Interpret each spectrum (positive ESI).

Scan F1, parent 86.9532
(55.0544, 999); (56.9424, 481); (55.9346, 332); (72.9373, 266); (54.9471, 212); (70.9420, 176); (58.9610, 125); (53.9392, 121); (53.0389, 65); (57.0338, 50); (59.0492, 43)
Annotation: Reads as inorganic or metal-containing ion. Estimated probability 0.80. RT 34.2 min.

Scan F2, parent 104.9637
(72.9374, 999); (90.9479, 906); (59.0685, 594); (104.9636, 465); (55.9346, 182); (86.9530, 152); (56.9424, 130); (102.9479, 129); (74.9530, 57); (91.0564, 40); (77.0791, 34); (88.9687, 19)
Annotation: Reads as inorganic or metal-containing ion. Estimated probability 0.80. RT 34.2 min.

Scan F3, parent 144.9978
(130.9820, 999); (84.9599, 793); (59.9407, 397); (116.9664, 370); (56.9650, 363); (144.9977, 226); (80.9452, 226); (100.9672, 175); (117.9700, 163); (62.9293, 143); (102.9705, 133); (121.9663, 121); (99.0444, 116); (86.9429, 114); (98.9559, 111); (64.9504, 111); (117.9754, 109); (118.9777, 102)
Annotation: Reads as inorganic or metal-containing ion. Estimated probability 0.80. RT 34.2 min.

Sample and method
Species: Mus musculus
Instrument: Orbitrap ID-X
Preparation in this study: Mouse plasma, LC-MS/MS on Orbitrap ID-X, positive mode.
Material: plasma
Treatment: Daboia russelii venom
Time: 1 h
Method: positive mode, Orbitrap ID-X
Study: Snake Metabolomics bothrops Daboia
